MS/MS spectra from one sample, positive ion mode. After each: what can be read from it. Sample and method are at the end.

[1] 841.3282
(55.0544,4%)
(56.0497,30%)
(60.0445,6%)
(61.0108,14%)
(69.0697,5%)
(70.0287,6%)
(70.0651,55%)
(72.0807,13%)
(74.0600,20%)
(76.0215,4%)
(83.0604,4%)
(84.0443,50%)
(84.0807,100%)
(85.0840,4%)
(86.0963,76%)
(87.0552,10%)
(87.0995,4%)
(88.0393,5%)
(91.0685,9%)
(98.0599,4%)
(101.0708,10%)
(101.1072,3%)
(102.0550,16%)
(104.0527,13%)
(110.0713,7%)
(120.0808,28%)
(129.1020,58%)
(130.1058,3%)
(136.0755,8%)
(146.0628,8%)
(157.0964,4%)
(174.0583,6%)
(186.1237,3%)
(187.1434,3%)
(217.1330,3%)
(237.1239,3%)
By mass alone: 136.0755 C8H10NO+, 129.1020 C6H13N2O+, 120.0808 C8H10N+, 110.0713 C5H8N3+, 102.0550 C4H8NO2+, 101.0708 C4H9N2O+, 87.0552 C3H7N2O+, 86.0963 C5H12N+, 84.0807 C5H10N+, 84.0443 C4H6NO+, 74.0600 C3H8NO+, 72.0807 C4H10N+, 70.0651 C4H8N+, 70.0287 C3H4NO+, 60.0445 C2H6NO+, 56.0497 C3H6N+. Commonly read as 120.0808 (phenylalanine immonium), 86.0963 (leucine or isoleucine immonium), 84.0807 (lysine or pipecolate immonium), though other structures fit. No formula scored well. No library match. RT = 276 s

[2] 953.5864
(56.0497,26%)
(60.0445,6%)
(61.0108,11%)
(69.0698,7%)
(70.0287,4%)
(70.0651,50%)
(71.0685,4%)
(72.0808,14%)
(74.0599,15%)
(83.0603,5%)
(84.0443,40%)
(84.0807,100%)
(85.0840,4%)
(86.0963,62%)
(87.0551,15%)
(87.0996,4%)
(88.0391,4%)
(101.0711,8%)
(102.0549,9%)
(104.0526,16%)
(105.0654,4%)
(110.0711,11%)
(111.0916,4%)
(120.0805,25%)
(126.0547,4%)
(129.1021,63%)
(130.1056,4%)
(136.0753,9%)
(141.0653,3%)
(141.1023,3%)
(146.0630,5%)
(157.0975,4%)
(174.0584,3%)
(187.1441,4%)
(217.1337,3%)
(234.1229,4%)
By mass alone: 136.0753 C8H10NO+, 129.1021 C6H13N2O+, 120.0805 C8H10N+, 110.0711 C5H8N3+, 102.0549 C4H8NO2+, 101.0711 C4H9N2O+, 87.0551 C3H7N2O+, 86.0963 C5H12N+, 84.0807 C5H10N+, 84.0443 C4H6NO+, 83.0603 C4H7N2+, 74.0599 C3H8NO+, 72.0808 C4H10N+, 70.0651 C4H8N+, 69.0698 C5H9+, 60.0445 C2H6NO+, 56.0497 C3H6N+. Commonly read as 120.0805 (phenylalanine immonium), 86.0963 (leucine or isoleucine immonium), 84.0807 (lysine or pipecolate immonium), though other structures fit. No formula scored well. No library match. RT = 277 s

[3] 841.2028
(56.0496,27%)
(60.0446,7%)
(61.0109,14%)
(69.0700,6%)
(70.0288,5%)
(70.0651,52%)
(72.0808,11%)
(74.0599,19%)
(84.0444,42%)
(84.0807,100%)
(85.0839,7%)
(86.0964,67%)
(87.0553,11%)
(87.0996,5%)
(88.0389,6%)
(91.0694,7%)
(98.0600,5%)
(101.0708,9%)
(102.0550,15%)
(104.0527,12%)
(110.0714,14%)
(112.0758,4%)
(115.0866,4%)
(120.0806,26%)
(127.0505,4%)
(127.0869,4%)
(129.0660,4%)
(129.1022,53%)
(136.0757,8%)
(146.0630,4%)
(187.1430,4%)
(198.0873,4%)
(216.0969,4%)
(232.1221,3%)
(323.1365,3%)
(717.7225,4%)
By mass alone: 136.0757 C8H10NO+, 129.1022 C6H13N2O+, 120.0806 C8H10N+, 110.0714 C5H8N3+, 102.0550 C4H8NO2+, 101.0708 C4H9N2O+, 88.0389 C3H6NO2+, 87.0553 C3H7N2O+, 86.0964 C5H12N+, 84.0807 C5H10N+, 84.0444 C4H6NO+, 74.0599 C3H8NO+, 72.0808 C4H10N+, 70.0651 C4H8N+, 69.0700 C5H9+, 60.0446 C2H6NO+, 56.0496 C3H6N+. Commonly read as 120.0806 (phenylalanine immonium), 86.0964 (leucine or isoleucine immonium), 84.0807 (lysine or pipecolate immonium), though other structures fit. No formula scored well. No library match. RT = 278 s

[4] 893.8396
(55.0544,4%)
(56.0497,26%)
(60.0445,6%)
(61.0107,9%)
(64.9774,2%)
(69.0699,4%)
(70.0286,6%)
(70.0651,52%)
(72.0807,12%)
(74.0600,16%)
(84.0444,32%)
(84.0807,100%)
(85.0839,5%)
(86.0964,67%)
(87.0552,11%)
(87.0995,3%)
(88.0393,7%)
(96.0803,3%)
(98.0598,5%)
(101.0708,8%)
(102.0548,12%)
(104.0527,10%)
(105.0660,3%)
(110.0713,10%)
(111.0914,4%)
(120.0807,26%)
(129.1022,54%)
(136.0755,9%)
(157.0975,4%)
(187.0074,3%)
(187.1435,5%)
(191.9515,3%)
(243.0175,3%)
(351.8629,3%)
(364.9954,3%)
By mass alone: 136.0755 C8H10NO+, 129.1022 C6H13N2O+, 120.0807 C8H10N+, 110.0713 C5H8N3+, 102.0548 C4H8NO2+, 101.0708 C4H9N2O+, 98.0598 C5H8NO+, 88.0393 C3H6NO2+, 87.0552 C3H7N2O+, 86.0964 C5H12N+, 84.0807 C5H10N+, 84.0444 C4H6NO+, 74.0600 C3H8NO+, 72.0807 C4H10N+, 70.0651 C4H8N+, 70.0286 C3H4NO+, 60.0445 C2H6NO+, 56.0497 C3H6N+. Commonly read as 120.0807 (phenylalanine immonium), 86.0964 (leucine or isoleucine immonium), 84.0807 (lysine or pipecolate immonium), though other structures fit. No formula scored well. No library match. RT = 279 s

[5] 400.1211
(73.8779,6%)
(109.0285,7%) = C6H5O2+
(141.0697,26%) = C11H9+
(153.0000,10%) = C7H5O2S+
(169.0651,9%) = C12H9O+
(197.0596,11%) = C13H9O2+
(257.0960,10%) = C19H13O+
(261.0215,67%) = C13H9O4S+
(273.0913,11%) = C19H13O2+
(291.8453,7%)
(311.0971,7%)
(351.6880,6%)
(355.0627,100%) = C19H15O5S+ (loss of C2H7N)
Best ion formula, uncertain: C21H22NO5S+. Confidence 0.77. RT = 279 s

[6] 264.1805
(53.9276,3%)
(55.0544,5%) = C4H7+
(59.0494,5%) = C3H7O+
(67.0542,79%) = C5H7+
(71.0493,4%)
(81.0697,7%) = C6H9+
(83.0857,5%) = C6H11+
(87.9521,4%)
(91.0145,3%)
(95.0854,6%) = C7H11+
(109.1012,80%) = C8H13+
(119.0859,5%) = C9H11+
(137.0962,5%) = C9H13O+
(150.9553,4%)
(155.1064,9%) = C9H15O2+
(173.1173,49%) = C9H17O3+ (loss of C3H9NO2)
(218.8905,5%)
(229.1206,6%)
(229.1432,100%) = C12H21O4+ (loss of H2O + NH3)
Tentatively the lipid MG 9:1;O (C12H22O5, [M+NH4]+). Confidence 0.55. RT = 282 s

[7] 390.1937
(55.0544,10%) = C4H7+
(56.0497,24%) = C3H6N+
(58.9951,12%) = C2H3S+
(67.0542,21%) = C5H7+
(76.0215,12%) = C2H6NS+
(79.0541,18%) = C6H7+
(80.0494,10%) = C5H6N+
(81.0698,23%) = C6H9+
(82.0651,14%) = C5H8N+
(86.0058,24%) = C3H4NS+
(88.0393,11%) = C3H6NO2+
(93.0697,23%) = C7H9+
(94.0648,7%) = C6H8N+
(95.0853,10%) = C7H11+
(97.0106,27%) = C5H5S+
(99.0261,6%) = C5H7S+
(105.0697,11%) = C8H9+
(107.0854,10%) = C8H11+
(117.0699,6%) = C9H9+
(122.0268,10%) = C3H8NO2S+
(131.0853,9%) = C10H11+
(132.0115,21%) = C4H6NO2S+
(133.1012,14%) = C10H13+
(149.1326,9%) = C11H17+
(159.1167,7%) = C12H15+
(177.1274,17%) = C12H17O+
(194.1542,14%) = C12H20NO+
(209.0992,14%) = C12H17OS+
(252.1413,14%) = C14H22NOS+
(270.1513,16%) = C14H24NO2S+
(294.2066,31%) = C17H28NO3+ (loss of CH4O3S)
(298.1482,20%)
(314.1421,11%) = C15H24NO4S+ (loss of C3H8O2)
(316.1575,6%) = C15H26NO4S+ (loss of C3H6O2)
(372.1829,80%) = C18H30NO5S+ (loss of H2O)
(390.1934,100%) = C18H32NO6S+ precursor
Best ion formula, uncertain: C18H32NO6S+. This scan alone may not settle the call. Confidence 0.74. RT = 283 s

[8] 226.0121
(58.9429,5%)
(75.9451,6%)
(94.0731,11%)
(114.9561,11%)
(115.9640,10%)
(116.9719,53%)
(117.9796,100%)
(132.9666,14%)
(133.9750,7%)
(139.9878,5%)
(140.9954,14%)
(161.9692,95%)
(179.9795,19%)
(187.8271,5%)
Likely inorganic or metal-containing ion. Confidence 0.80. RT = 283 s

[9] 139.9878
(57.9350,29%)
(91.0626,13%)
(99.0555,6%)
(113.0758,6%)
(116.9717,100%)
Likely inorganic or metal-containing ion. Confidence 0.80. RT = 283 s

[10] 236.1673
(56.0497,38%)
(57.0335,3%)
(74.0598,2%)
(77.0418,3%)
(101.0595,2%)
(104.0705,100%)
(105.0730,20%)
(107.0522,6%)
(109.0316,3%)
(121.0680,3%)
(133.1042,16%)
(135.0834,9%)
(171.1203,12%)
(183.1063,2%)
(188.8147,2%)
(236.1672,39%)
Tentative formulas, best first: C11H26NO2S+ (91% of fragment height). If right, neutral C11H25NO2S, [M+H]+. Assuming C11H26NO2S+: peaks explained: 171.1203 C10H19S+, 135.0834 C6H15OS+, 133.1042 C7H17S+, 107.0522 C4H11OS+, 104.0705 C4H10NO2+, 56.0497 C3H6N+. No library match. RT = 284 s

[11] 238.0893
(56.0497,6%) = C3H6N+
(58.9952,15%) = C2H3S+
(86.0059,16%) = C3H4NS+
(86.9899,10%) = C3H3OS+
(87.9546,3%)
(88.0392,17%) = C3H6NO2+
(102.0604,3%)
(104.0704,8%) = C4H10NO2+
(107.0854,37%) = C8H11+
(119.0854,14%) = C9H11+
(132.0113,4%) = C4H6NO2S+
(134.0963,84%) = C9H12N+
(145.0882,16%) = C10H11N+•
(146.0961,8%) = C10H12N+ (loss of C2H4O2S)
(151.0585,5%)
(155.9391,4%)
(158.0961,4%) = C11H12N+ (loss of CH4O2S)
(192.0835,18%) = C11H14NS+ (loss of CH2O2)
(226.0773,4%)
(238.0893,100%) = C12H16NO2S+ precursor
Tentatively 2-(3,4-dimethylphenyl)-1,3-thiazolidine-4-carboxylic acid, Cc1ccc(C2NC(C(=O)O)CS2)cc1C or a related isomer (C12H15NO2S, [M+H]+). Confidence 0.51. RT = 284 s.
Ranked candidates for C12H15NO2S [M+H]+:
0.30 2-(3,5-dimethylphenyl)-1,3-thiazolidine-4-carboxylic acid, Cc1cc(C)cc(C2NC(C(=O)O)CS2)c1
0.27 2-(3,4-dimethylphenyl)-1,3-thiazolidine-4-carboxylic acid, Cc1ccc(C2NC(C(=O)O)CS2)cc1C
0.03 2-(2,5-dimethylphenyl)-1,3-thiazolidine-4-carboxylic acid, Cc1ccc(C)c(C2NC(C(=O)O)CS2)c1
0.40 not listed

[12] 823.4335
(55.0543,6%) = C4H7+
(70.0651,100%) = C4H8N+
(72.0807,54%) = C4H10N+
(84.0803,3%)
(120.0806,24%) = C8H10N+
(127.0863,4%) = C6H11N2O+
(169.0972,8%) = C8H13N2O2+
(171.1130,9%) = C8H15N2O2+
(181.0968,36%) = C9H13N2O2+
(195.0748,5%)
(197.0914,6%) = C9H13N2O3+
(199.1072,13%) = C9H15N2O3+
(201.0631,3%)
(214.1182,12%) = C9H16N3O3+
(237.2810,4%)
(280.1653,20%) = C14H22N3O3+
(295.1401,4%)
(298.1757,9%) = C14H24N3O4+
(344.8236,4%)
(394.2081,21%)
(412.2172,6%)
(445.2457,4%)
(476.2484,4%)
(493.2764,29%)
(494.2578,5%)
(507.5361,4%)
(511.2845,12%)
(610.3212,18%)
(645.7463,4%)
(755.0878,4%)
Likely formula C41H58N8O10 ([M+H]+, ion C41H59N8O10+). Confidence 0.82. RT = 287 s

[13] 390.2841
(56.0497,56%) = C3H6N+
(58.9952,40%)
(67.0542,93%) = C5H7+
(74.0257,27%)
(76.0215,59%)
(79.0540,76%) = C6H7+
(81.0698,100%) = C6H9+
(82.0649,47%) = C5H8N+
(85.0108,24%)
(86.0057,74%)
(88.0212,26%)
(88.0391,28%) = C3H6NO2+
(91.0674,26%)
(93.0697,94%) = C7H9+
(94.0650,33%) = C6H8N+
(97.0107,81%)
(105.0700,52%) = C8H9+
(107.0859,52%) = C8H11+
(122.0266,42%)
(131.0854,34%) = C10H11+
(132.0118,53%)
(133.1016,38%) = C10H13+
(177.1271,34%) = C12H17O+
(194.1544,40%) = C12H20NO+
(209.0992,32%)
(252.1423,44%)
(270.1504,67%)
(298.1475,56%)
(372.1837,98%)
Best ion formula, uncertain: C20H40NO6+. This scan alone may not settle the call. Confidence 0.90. RT = 287 s

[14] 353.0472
(86.9108,4%)
(96.8894,4%)
(237.2649,4%)
(255.0808,8%) = C19H11O+ (loss of H2O4S)
(271.0753,37%) = C19H11O2+ (loss of H2O3S)
(273.0909,11%) = C19H13O2+ (loss of SO3)
(353.0473,100%) = C19H13O5S+ precursor
Best ion formula, uncertain: C19H13O5S+. Confidence 0.62. RT = 289 s.
Ranked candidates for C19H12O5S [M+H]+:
0.13 2-(3-oxoxanthen-9-yl)benzenesulfonic acid, O=c1ccc2c(-c3ccccc3S(=O)(=O)O)c3ccccc3oc-2c1
0.11 O=S1(=O)OC2(c3ccccc3Oc3cc(O)ccc32)c2ccccc21 (in silico)
0.76 not listed

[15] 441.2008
(64.8862,4%)
(74.8736,4%)
(89.0385,5%) = C7H5+
(112.8605,4%)
(117.0335,13%) = C8H5O+
(120.1476,4%)
(145.0283,42%) = C9H5O2+
(149.0593,5%) = C9H9O2+ from *C=Cc1ccc(O)c(OC)c1
(177.0544,100%) = C10H9O3+ feruloyl acylium
(203.9270,4%)
(265.1553,30%) = C14H21N2O3+ from *NCCCCNC(=O)C=Cc1ccc(O)c(OC)c1
Likely Diferuloyl putrescine, COc1cc(C=CC(=O)NCCCCNC(=O)C=Cc2ccc(O)c(OC)c2)ccc1O (C24H28N2O6, [M+H]+). Likely class: Cinnamic acids and derivatives. Confidence 0.86. RT = 290 s.
Ranked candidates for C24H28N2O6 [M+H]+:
0.86 Diferuloyl putrescine, COc1cc(C=CC(=O)NCCCCNC(=O)C=Cc2ccc(O)c(OC)c2)ccc1O
0.14 not listed

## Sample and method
Sample origin: Mus musculus
Instrument: Q Exactive
Extract: 70% methanol
Genotype: wild type
Material: jejunum
Data set: BAAT knockout mouse metabolome
